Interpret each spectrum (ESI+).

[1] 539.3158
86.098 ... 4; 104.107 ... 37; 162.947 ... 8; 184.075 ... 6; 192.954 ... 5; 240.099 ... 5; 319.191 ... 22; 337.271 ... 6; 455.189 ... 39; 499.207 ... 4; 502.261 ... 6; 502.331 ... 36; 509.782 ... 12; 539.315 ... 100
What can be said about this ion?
By mass alone: 104.107 C5H14NO+, 86.098 C5H12N+. No confident formula. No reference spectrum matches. RT = 467 s

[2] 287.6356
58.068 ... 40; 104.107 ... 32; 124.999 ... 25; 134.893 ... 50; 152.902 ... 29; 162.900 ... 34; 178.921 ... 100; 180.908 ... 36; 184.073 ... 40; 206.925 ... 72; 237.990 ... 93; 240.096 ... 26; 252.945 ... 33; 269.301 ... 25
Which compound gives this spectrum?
No confident formula. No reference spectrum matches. RT = 468 s

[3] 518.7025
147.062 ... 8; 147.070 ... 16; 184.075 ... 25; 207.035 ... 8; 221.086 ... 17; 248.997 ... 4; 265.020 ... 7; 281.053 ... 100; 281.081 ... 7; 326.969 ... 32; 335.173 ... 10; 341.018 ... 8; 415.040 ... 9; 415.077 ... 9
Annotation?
Likely siloxane background ion. Confidence 0.95. RT = 468 s

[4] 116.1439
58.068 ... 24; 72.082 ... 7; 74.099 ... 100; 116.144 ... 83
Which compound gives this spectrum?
Tentative composition C7H18N+. Much of the strong signal is not assigned to this ion. RT = 472 s

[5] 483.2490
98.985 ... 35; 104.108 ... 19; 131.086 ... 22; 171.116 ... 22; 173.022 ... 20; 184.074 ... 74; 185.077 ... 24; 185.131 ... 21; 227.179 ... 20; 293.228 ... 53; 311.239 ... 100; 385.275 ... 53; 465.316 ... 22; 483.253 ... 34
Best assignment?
Precursor loses H3PO4 to 385.275. By mass alone: 131.086 C10H11+, 104.108 C5H14NO+. No confident formula. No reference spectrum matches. RT = 472 s

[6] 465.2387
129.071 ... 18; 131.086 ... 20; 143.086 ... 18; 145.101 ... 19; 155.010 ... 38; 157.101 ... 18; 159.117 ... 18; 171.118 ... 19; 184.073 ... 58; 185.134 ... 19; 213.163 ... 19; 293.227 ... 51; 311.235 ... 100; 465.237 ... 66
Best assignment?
By mass alone: 171.118 C13H15+, 159.117 C12H15+, 143.086 C11H11+, 131.086 C10H11+, 129.071 C10H9+. Tentative formulas, best first: C25H38O6P+ (100% of fragment height); C27H33N2O5+ (100% of fragment height). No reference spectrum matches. RT = 473 s

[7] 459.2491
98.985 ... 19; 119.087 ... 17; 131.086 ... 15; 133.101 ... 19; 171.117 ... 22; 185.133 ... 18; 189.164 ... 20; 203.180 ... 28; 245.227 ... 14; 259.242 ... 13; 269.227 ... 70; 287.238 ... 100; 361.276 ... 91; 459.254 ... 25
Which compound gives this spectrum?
A weak lead: LPA 20:4, C23H39O7P, [M+H]+. Confidence 0.64. RT = 474 s.
Assigned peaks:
  459.254 = C23H40O7P+ (precursor)
  361.276 = C23H37O3+ (H3PO4 lost)
  287.238 = C20H31O+ (C3H9O6P lost)
  269.227 = C20H29+ (C3H11O7P lost)
  259.242 = C19H31+
  245.227 = C18H29+
  203.180 = C15H23+
  189.164 = C14H21+
  185.133 = C14H17+
  171.117 = C13H15+
  133.101 = C10H13+
  131.086 = C10H11+
  119.087 = C9H11+
  98.985 = H4O4P+

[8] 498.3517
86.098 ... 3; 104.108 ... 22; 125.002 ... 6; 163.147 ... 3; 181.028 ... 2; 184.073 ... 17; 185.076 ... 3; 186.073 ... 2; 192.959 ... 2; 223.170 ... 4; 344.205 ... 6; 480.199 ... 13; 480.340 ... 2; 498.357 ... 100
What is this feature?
C24H53NO7P+; most likely C24H52NO7P as [M+H]+. No structure assigned. Likely class: Glycerophospholipids. Confidence 0.71. RT = 475 s.
Structure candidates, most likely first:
  34% CCCCCCCCCCCCCCCCOOCC(O)COP(=O)([O-])OCC[N+](C)(C)C as [M+H]+
  9% CCCCCCCCCCCCCCCCOCC(COP(=O)(O)OCC[N+](C)(C)C)OO as [M]+
  8% 1-O-(1-hydroxyhexadecyl)-glycero-3-phosphocholine, CCCCCCCCCCCCCCCC(O)OCC(O)COP(=O)([O-])OCC[N+](C)(C)C as [M+H]+
  49% other
Assigned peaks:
  498.357 = C24H53NO7P+ (precursor)
  223.170 = C14H23O2+
  184.073 = C5H15NO4P+
  125.002 = C2H6O4P+
  104.108 = C5H14NO+
  86.098 = C5H12N+

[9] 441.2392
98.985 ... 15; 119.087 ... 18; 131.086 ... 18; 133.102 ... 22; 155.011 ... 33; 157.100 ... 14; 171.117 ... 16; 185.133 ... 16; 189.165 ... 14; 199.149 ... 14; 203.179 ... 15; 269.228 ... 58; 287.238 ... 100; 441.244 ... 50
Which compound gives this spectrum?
A weak lead: LPA 20:4, C23H39O7P, [M+H-H2O]+. Another ion of the same compound would help confirm this. Confidence 0.52. RT = 476 s.
Assigned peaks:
  441.244 = C23H38O6P+ (precursor)
  287.238 = C20H31O+ (C3H7O5P lost)
  269.228 = C20H29+ (C3H9O6P lost)
  203.179 = C15H23+
  199.149 = C15H19+
  189.165 = C14H21+
  185.133 = C14H17+
  171.117 = C13H15+
  155.011 = C3H8O5P+
  133.102 = C10H13+
  131.086 = C10H11+
  119.087 = C9H11+
  98.985 = H4O4P+

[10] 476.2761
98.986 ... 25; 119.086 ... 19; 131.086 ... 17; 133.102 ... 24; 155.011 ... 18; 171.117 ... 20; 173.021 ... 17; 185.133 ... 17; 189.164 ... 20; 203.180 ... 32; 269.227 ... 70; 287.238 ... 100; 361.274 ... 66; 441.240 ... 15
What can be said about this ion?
Tentative composition C23H43NO7P+. Another ion of the same compound would help confirm this. Confidence 0.77. RT = 476 s.
Assigned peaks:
  441.240 = C23H38O6P+ (H2O + NH3 lost)
  287.238 = C20H31O+ (C3H12NO6P lost)
  269.227 = C20H29+
  203.180 = C15H23+
  189.164 = C14H21+
  185.133 = C14H17+
  173.021 = C3H10O6P+
  171.117 = C13H15+
  155.011 = C3H8O5P+
  133.102 = C10H13+
  131.086 = C10H11+
  119.086 = C9H11+
  98.986 = H4O4P+

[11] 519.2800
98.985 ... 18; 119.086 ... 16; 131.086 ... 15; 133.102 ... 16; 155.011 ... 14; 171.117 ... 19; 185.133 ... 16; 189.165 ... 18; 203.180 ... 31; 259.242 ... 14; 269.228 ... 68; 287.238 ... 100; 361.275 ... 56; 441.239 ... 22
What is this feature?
By mass alone: 133.102 C10H13+, 131.086 C10H11+, 119.086 C9H11+. No confident formula. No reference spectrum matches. RT = 477 s

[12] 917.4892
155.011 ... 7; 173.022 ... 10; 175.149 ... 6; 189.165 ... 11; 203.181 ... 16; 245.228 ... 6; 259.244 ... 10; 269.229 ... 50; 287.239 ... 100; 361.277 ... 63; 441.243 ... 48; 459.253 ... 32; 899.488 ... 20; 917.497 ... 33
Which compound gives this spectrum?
Tentative composition C46H79O14P2+. Likely class: Glycerophospholipids. Confidence 0.89. RT = 477 s.
Assigned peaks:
  917.497 = C46H79O14P2+ (precursor)
  899.488 = C46H77O13P2+ (H2O lost)
  287.239 = C20H31O+
  269.229 = C20H29+
  259.244 = C19H31+
  245.228 = C18H29+
  203.181 = C15H23+
  189.165 = C14H21+
  175.149 = C13H19+
  173.022 = C3H10O6P+
  155.011 = C3H8O5P+

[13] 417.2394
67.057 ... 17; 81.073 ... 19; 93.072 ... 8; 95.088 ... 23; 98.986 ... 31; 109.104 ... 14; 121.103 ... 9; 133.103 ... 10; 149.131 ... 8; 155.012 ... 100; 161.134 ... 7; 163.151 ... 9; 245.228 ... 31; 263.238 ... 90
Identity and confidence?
A weak lead: LPA 18:2, C21H39O7P, [M+H-H2O]+. Another ion of the same compound would help confirm this. Confidence 0.56. RT = 486 s.
Assigned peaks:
  263.238 = C18H31O+ (C3H7O5P lost)
  245.228 = C18H29+ (C3H9O6P lost)
  161.134 = C12H17+
  155.012 = C3H8O5P+
  133.103 = C10H13+

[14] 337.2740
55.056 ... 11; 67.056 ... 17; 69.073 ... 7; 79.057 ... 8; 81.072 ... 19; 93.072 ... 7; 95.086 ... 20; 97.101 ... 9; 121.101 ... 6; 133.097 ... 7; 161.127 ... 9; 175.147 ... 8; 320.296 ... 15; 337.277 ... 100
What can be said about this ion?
Tentative composition C21H37O3+. This spectrum alone may not be enough to confirm it. RT = 487 s

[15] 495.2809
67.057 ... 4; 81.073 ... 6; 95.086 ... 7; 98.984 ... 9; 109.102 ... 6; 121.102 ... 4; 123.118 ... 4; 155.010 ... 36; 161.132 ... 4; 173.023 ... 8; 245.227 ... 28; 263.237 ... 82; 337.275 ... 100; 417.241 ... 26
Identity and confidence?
By mass alone: 109.102 C8H13+, 95.086 C7H11+. No confident formula. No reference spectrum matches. RT = 487 s

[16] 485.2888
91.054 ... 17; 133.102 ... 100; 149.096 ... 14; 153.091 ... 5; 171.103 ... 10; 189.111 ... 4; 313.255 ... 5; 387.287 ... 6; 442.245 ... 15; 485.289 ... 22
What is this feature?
Likely CCCc1ccc(C2OC(C(O)CO)C3OC(c4ccc(CCC)cc4)OC(CCC)C3O2)cc1 (C29H40O6, [M+H]+). Likely class: Benzene and substituted derivatives. Confidence 0.71. RT = 489 s.
Structure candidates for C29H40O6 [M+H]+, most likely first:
  71% CCCc1ccc(C2OC(C(O)CO)C3OC(c4ccc(CCC)cc4)OC(CCC)C3O2)cc1
  29% other
Assigned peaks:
  485.289 = C29H41O6+ (precursor)
  313.255 = C22H33O+ (C7H8O5 lost)
  171.103 = C9H15O3+
  153.091 = C9H13O2+
  149.096 = C10H13O+
  133.102 = C10H13+
  91.054 = C7H7+ benzyl/tropylium

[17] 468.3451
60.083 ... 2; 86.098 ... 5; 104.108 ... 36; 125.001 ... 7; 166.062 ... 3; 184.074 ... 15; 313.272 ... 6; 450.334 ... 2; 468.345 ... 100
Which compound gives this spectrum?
A weak lead: LPC O-15:0, C23H50NO6P, [M+H]+. This scan alone may not settle the call. Confidence 0.66. RT = 490 s.
Assigned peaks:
  468.345 = C23H51NO6P+ (precursor)
  450.334 = C23H49NO5P+ (H2O lost)
  184.074 = C5H15NO4P+
  125.001 = C2H6O4P+
  104.108 = C5H14NO+
  86.098 = C5H12N+

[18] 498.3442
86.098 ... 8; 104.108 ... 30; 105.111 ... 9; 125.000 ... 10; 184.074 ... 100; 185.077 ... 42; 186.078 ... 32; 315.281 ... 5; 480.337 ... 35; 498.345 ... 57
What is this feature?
Tentative composition C24H51NO7P+. What was isolated is the M+2 isotope of that ion. Confidence 0.81. RT = 492 s

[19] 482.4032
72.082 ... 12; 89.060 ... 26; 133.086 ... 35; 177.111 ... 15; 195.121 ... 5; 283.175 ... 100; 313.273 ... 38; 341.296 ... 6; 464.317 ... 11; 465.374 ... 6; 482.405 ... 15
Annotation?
By mass alone: 89.060 C4H9O2+, 72.082 C4H10N+. No confident formula. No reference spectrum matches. RT = 497 s

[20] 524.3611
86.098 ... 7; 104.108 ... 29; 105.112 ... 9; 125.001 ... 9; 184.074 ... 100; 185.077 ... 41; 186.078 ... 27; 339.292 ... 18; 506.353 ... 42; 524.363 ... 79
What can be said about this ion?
Composition C26H53NO7P+; not identified further. Likely class: Glycerophospholipids. What was isolated is the M+2 isotope of that ion. Confidence 0.96. RT = 498 s

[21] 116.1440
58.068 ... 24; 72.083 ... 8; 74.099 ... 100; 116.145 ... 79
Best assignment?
Tentative composition C7H18N+. Much of the strong signal is not assigned to this ion. RT = 502 s

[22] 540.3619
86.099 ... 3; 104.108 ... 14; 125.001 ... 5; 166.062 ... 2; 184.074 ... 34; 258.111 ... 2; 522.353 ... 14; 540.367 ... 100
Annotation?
C26H55NO8P+; most likely C26H54NO8P as [M+H]+. No structure assigned. Likely class: Glycerophospholipids. Confidence 0.91. RT = 507 s.
Assigned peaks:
  540.367 = C26H55NO8P+ (precursor)
  522.353 = C26H53NO7P+ (H2O lost)
  258.111 = C8H21NO6P+
  184.074 = C5H15NO4P+
  125.001 = C2H6O4P+
  104.108 = C5H14NO+

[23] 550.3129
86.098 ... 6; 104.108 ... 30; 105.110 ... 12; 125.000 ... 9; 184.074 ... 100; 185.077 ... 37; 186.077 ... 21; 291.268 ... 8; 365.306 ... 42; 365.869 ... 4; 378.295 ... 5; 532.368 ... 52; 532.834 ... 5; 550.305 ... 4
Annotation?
Tentative composition C26H49NO9P+. Likely class: Glycerophospholipids. Confidence 0.79. RT = 508 s.
Assigned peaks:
  365.306 = C23H41O3+ (C3H8NO6P lost)
  291.268 = C20H35O+
  184.074 = C5H15NO4P+
  125.000 = C2H6O4P+
  104.108 = C5H14NO+
  86.098 = C5H12N+

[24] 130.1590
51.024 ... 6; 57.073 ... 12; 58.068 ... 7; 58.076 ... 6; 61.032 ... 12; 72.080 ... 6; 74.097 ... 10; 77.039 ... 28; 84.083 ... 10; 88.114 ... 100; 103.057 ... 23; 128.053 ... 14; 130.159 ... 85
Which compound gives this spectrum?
Tentative composition C8H20N+. This spectrum alone may not be enough to confirm it. Much of the strong signal is not assigned to this ion. RT = 510 s

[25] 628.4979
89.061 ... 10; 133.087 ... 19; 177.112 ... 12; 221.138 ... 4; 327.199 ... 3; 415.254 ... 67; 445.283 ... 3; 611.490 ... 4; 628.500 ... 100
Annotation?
C32H70NO10+; most likely C32H66O10 as [M+NH4]+. No structure assigned. This scan alone may not settle the call. Confidence 0.86. RT = 510 s.
Structure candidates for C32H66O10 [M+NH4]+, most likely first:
  31% CCCCCCCCCCCCCCOCCOCCOCCOCCOCCOCCOCCOCCOCCO
  3% CCCCCCCCCCCCC(C)OCCOCCOCCOCCOCCOCCOCCOCCOCCO (in silico)
  66% other
Assigned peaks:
  628.500 = C32H70NO10+ (precursor)
  415.254 = C18H39O10+
  221.138 = C10H21O5+
  177.112 = C8H17O4+
  133.087 = C6H13O3+
  89.061 = C4H9O2+

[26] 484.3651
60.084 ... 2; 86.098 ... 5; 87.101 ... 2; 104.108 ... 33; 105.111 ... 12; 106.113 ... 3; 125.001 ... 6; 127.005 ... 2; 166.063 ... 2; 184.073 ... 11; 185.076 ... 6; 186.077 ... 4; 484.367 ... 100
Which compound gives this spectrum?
Likely the lipid LPC O-16:0 (C24H52NO6P, [M+H]+). What was isolated is the M+2 isotope of that ion. Confidence 0.79. RT = 511 s

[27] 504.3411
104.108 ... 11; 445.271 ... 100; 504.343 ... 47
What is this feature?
A weak lead: LPC O-16:0, C24H52NO6P, [M+Na]+. Confidence 0.62. RT = 512 s.
Assigned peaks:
  504.343 = C24H52NNaO6P+ (precursor)
  445.271 = C21H43NaO6P+ (C3H9N lost)
  104.108 = C5H14NO+

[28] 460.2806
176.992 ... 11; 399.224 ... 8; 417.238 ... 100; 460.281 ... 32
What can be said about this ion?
A weak lead: LPE O-16:1, C21H44NO6P, [M+Na]+. Confidence 0.54. RT = 515 s.
Assigned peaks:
  460.281 = C21H44NNaO6P+ (precursor)
  417.238 = C19H39NaO6P+ (C2H5N lost)
  176.992 = C3H7NaO5P+

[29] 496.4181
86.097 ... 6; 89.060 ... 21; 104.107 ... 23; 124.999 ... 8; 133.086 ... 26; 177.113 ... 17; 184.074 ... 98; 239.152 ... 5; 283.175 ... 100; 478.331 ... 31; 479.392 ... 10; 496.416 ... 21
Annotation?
By mass alone: 104.107 C5H14NO+, 89.060 C4H9O2+, 86.097 C5H12N+. No confident formula. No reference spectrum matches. RT = 515 s

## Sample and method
Sample origin: Homo sapiens
Acquired on: Q-Tof Premier
Study design: Serum metabolomics of human samples analysed by LC-MS on a Q-Tof Premier.
Material: serum
Method: Q-Tof Premier
Dataset: serum metabolomics
Repository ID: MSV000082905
